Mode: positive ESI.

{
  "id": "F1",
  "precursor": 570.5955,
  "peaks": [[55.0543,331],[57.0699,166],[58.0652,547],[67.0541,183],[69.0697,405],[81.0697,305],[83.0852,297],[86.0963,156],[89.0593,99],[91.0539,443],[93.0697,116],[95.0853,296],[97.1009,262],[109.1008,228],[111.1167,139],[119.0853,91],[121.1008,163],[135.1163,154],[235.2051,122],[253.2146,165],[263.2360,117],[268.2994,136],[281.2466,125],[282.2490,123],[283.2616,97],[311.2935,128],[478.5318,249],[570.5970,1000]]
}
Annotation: Best ion formula, uncertain: C40H76N+. A better scan would help confirm this. (p = 0.73). tR 8.5 min.
Structure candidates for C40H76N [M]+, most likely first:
  benzyl-dihexadecyl-methylazanium, CCCCCCCCCCCCCCCC[N+](C)(CCCCCCCCCCCCCCCC)Cc1ccccc1, p=0.35
  something else, p=0.65
Peaks:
  570.5970 = C40H76N+ precursor
  268.2994 = C18H38N+
  135.1163 = C10H15+
  121.1008 = C9H13+
  119.0853 = C9H11+
  111.1167 = C8H15+
  109.1008 = C8H13+
  97.1009 = C7H13+
  95.0853 = C7H11+
  93.0697 = C7H9+
  91.0539 = C7H7+
  86.0963 = C5H12N+
  83.0852 = C6H11+
  81.0697 = C6H9+
  69.0697 = C5H9+
  67.0541 = C5H7+
  58.0652 = C3H8N+
  57.0699 = C4H9+
  55.0543 = C4H7+

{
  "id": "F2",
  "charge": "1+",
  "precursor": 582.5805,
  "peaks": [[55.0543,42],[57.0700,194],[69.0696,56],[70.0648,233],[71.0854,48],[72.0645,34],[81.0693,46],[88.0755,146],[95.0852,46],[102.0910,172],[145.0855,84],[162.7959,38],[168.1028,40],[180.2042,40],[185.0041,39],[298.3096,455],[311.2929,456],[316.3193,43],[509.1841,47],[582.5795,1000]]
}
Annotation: Best ion formula, uncertain: C37H76NO3+. A better scan would help confirm this. (p = 0.86). tR 8.6 min.
Peaks:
  582.5795 = C37H76NO3+ precursor
  298.3096 = C19H40NO+
  145.0855 = C7H13O3+
  95.0852 = C7H11+
  81.0693 = C6H9+
  71.0854 = C5H11+
  69.0696 = C5H9+
  57.0700 = C4H9+
  55.0543 = C4H7+

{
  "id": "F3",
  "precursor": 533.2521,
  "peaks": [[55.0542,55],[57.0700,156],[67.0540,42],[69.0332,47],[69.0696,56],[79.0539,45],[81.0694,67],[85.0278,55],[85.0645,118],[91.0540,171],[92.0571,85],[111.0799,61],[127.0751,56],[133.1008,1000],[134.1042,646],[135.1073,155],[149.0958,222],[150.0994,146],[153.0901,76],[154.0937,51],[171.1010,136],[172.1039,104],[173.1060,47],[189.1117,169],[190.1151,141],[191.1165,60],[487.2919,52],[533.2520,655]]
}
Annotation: Low-mass fragments fit 69.0696 C5H9+, 57.0700 C4H9+, 55.0542 C4H7+. No formula scored well. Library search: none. tR 8.6 min.

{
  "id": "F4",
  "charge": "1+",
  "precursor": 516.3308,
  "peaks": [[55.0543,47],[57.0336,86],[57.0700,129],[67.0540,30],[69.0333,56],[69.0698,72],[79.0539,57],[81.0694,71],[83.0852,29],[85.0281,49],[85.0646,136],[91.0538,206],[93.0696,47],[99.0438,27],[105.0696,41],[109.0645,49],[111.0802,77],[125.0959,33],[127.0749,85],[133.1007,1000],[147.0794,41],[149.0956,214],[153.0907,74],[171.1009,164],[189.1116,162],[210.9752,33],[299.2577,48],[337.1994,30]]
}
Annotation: Best ion formula, uncertain: C30H46NO6+. A better scan would help confirm this. (p = 0.72). tR 8.6 min.
Peaks:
  299.2577 = C18H35O3+
  189.1116 = C9H17O4+
  153.0907 = C9H13O2+
  149.0956 = C10H13O+
  133.1007 = C10H13+
  127.0749 = C7H11O2+
  111.0802 = C7H11O+
  109.0645 = C7H9O+
  105.0696 = C8H9+
  93.0696 = C7H9+
  91.0538 = C7H7+
  85.0646 = C5H9O+
  85.0281 = C4H5O2+
  81.0694 = C6H9+
  79.0539 = C6H7+
  69.0698 = C5H9+
  69.0333 = C4H5O+
  57.0700 = C4H9+
  57.0336 = C3H5O+
  55.0543 = C4H7+

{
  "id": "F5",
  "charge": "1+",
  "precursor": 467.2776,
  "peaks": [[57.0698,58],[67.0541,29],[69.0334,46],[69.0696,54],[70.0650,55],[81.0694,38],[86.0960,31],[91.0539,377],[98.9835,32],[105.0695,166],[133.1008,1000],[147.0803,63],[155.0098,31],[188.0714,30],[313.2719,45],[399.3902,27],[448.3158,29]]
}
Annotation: Best ion formula, uncertain: C29H39O5+. (p = 0.54). tR 8.7 min.
Structure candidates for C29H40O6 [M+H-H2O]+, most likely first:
  CCCc1ccc(C2OC(C(O)CO)C3OC(c4ccc(CCC)cc4)OC(CCC)C3O2)cc1, p=0.23
  something else, p=0.77
Peaks:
  147.0803 = C10H11O+
  133.1008 = C10H13+
  105.0695 = C8H9+
  91.0539 = C7H7+
  69.0696 = C5H9+
  69.0334 = C4H5O+
  57.0698 = C4H9+

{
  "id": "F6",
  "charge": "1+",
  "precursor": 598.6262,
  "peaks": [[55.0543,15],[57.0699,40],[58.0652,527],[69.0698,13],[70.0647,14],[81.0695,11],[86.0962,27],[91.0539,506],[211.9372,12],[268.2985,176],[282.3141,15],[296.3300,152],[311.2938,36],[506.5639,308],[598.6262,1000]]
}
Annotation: Ion C42H80N+, likely [M]+ of C42H80N; structure open. A better scan would help confirm this. (p = 0.79). tR 8.7 min.
Structure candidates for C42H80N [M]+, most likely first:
  benzyl-di(heptadecyl)-methylazanium, CCCCCCCCCCCCCCCCC[N+](C)(CCCCCCCCCCCCCCCCC)Cc1ccccc1, p=0.13
  CCCCCCCCCCCCCCCCCC[N+](C)(CCCCCCCCCCCCCCCC)Cc1ccccc1 (in silico), p=0.04
  something else, p=0.83
Peaks:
  598.6262 = C42H80N+ precursor
  91.0539 = C7H7+
  86.0962 = C5H12N+
  58.0652 = C3H8N+
  57.0699 = C4H9+

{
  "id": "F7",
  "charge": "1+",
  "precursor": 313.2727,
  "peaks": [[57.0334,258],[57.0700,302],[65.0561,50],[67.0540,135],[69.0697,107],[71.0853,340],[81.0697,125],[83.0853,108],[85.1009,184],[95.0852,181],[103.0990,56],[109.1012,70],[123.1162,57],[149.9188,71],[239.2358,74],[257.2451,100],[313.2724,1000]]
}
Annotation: Low-mass fragments fit 109.1012 C8H13+, 103.0990 C3H11N4+, 85.1009 C6H13+, 83.0853 C6H11+, 81.0697 C6H9+, 71.0853 C5H11+, 69.0697 C5H9+, 67.0540 C5H7+, 57.0700 C4H9+, 57.0334 C3H5O+. Candidate ion formulas, none certain: C19H37O3+, score 0.34. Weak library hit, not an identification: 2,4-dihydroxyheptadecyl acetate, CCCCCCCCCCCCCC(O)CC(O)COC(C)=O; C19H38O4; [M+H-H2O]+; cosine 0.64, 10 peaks. tR 8.7 min.

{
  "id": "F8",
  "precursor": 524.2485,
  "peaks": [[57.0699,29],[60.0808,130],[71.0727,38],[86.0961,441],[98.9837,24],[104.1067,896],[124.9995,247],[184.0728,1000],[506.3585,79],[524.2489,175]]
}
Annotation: Low-mass fragments fit 104.1067 C5H14NO+, 86.0961 C5H12N+, 60.0808 C3H10N+. Commonly read as 104.1067 (choline), though other structures fit. Candidate ion formulas, none certain: C24H39NNaO10+, score 0.27. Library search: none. tR 8.7 min.

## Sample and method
Sample origin: Mus musculus
MS platform: Q Exactive
Study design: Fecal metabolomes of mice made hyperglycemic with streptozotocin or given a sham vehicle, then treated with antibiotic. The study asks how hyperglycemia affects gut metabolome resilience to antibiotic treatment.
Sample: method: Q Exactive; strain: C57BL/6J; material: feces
Study: Hyperglycemic Gut Antibiotic Resilience
